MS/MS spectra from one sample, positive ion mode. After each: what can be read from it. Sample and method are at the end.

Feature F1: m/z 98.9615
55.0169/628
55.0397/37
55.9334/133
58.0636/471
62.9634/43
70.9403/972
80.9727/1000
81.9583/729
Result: Reads as inorganic or metal-containing ion. (p = 0.80).

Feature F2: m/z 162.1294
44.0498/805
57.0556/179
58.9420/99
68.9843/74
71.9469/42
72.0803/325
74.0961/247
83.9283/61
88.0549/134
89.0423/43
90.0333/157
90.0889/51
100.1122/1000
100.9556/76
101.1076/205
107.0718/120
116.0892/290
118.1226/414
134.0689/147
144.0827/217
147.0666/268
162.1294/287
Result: Fragments with one fitting formula: 100.1122 C6H14N+, 74.0961 C4H12N+, 72.0803 C4H10N+, 44.0498 C2H6N+.

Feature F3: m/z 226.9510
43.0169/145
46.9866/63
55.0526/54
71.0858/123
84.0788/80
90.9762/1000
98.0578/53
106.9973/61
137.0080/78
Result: No confident match or formula.

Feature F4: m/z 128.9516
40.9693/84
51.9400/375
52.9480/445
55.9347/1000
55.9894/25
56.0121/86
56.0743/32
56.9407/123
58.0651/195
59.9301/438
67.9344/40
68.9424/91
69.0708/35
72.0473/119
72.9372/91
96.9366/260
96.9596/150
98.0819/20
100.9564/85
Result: Reads as inorganic or metal-containing ion. (p = 0.80).

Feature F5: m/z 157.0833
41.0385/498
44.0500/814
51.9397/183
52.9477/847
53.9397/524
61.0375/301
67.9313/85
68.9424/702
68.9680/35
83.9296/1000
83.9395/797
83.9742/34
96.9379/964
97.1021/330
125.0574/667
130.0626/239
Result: Neutral losses: CH4O to 125.0574.

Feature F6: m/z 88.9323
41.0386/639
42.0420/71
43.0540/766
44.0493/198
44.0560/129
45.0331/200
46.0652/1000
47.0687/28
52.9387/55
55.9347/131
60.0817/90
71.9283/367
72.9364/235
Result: Reads as iron adduct ion (FeHO2+). (p = 0.97).

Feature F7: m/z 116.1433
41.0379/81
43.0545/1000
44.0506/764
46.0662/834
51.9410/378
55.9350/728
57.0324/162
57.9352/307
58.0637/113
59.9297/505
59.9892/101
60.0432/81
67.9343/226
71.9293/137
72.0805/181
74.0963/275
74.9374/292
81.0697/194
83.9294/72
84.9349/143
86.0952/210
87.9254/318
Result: Neutral losses: C3H6 to 74.0963. Likely formula C7H17N ([M+H]+, ion C7H18N+). Some main peaks are unassigned, so the spectrum may be mixed.

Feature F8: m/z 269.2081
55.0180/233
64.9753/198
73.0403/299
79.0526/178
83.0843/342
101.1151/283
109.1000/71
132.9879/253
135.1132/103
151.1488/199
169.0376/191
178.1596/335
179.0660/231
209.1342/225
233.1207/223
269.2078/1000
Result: Fragments with one fitting formula: 109.1000 C8H13+, 83.0843 C6H11+, 55.0180 C3H3O+.

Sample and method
Organism: Homo sapiens
Acquired on: 6545 Q-TOF LC/MS
Study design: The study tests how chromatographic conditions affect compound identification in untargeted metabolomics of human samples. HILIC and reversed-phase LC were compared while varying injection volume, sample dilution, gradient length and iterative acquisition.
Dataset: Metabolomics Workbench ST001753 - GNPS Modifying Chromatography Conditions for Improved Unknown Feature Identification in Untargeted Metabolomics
